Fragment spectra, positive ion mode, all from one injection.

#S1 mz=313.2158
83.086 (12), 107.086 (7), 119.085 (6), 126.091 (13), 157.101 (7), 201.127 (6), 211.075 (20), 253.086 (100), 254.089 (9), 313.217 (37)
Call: Composition C21H29O2+; not identified further. A better scan would help confirm this. Some main peaks are unassigned, so the spectrum may be mixed. Eluted at 3.8 min.

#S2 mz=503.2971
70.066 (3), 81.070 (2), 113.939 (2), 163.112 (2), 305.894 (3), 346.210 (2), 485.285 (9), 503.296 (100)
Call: By mass alone: 163.112 C11H15O+, 81.070 C6H9+, 70.066 C4H8N+. Commonly read as 70.066 (proline immonium), though other structures fit. Ranked ion formulas (unconfirmed): C24H43N2O9+ (score 0.15, explains 75%). Eluted at 3.7 min.

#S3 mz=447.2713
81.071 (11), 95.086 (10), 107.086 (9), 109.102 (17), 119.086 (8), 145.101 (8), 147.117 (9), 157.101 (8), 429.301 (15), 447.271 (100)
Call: Ion C24H40NaO6+, likely [M+Na]+ of C24H40O6; structure open. Estimated probability 0.88. Eluted at 3.8 min.

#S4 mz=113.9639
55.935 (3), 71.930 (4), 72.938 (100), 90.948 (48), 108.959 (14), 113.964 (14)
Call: Reads as iron adduct ion (FeC2H4NO+). Estimated probability 0.97. Eluted at 3.7 min.

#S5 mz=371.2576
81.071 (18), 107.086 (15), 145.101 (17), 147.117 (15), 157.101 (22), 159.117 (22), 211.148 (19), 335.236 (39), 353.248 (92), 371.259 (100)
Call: Precursor loses H2O to 353.248. Ion C24H35O3+, likely [M+H-2H2O]+ of C24H38O5; structure open. Estimated probability 0.78. Eluted at 3.7 min.
Structure candidates for C24H38O5 [M+H-2H2O]+, most likely first: CC(CCC(=O)O)C1CCC2C3C(=CC(O)C12C)C1(C)CCC(O)CC1CC3O 12%; CC(CCC(=O)O)C1CCC2C3C(=O)C(O)C4CC(O)CCC4(C)C3CCC12C 10%; CC(CCC(=O)O)C1CCC2C3C(O)C=C4CC(O)CCC4(C)C3C(O)CC12C 3%; not listed 75%

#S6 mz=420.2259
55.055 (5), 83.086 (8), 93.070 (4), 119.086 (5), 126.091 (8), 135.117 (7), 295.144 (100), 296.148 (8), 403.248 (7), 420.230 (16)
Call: Best ion formula, uncertain: C25H30N3O3+. Estimated probability 0.71. Eluted at 3.8 min.

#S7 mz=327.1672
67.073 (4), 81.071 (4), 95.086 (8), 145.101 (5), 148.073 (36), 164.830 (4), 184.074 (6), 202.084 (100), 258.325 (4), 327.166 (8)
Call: Best ion formula, uncertain: C17H24N2NaO3+. Estimated probability 0.69. Eluted at 3.7 min.

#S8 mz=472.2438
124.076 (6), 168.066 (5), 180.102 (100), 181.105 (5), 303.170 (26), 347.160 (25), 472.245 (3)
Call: By mass alone: 124.076 C7H10NO+. Ranked ion formulas (unconfirmed): C25H34N3O6+ (score 0.46, explains 80%). Eluted at 3.7 min.

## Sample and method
Species: Rattus norvegicus
MS platform: Q Exactive
Sample metadata: strain: Sprague Dawley; treatment: prebiotic diet (GOS and polydextrose); latitude and longitude as deposited: 42.06 N, 87.67 W; extract: methanol-water methanol-water (1:1); material: feces; method: C18 reverse phase, positive mode, Q Exactive; time: time point 4; sleep: ad libitum
Dataset: ONR Primary - Stool and Plasma
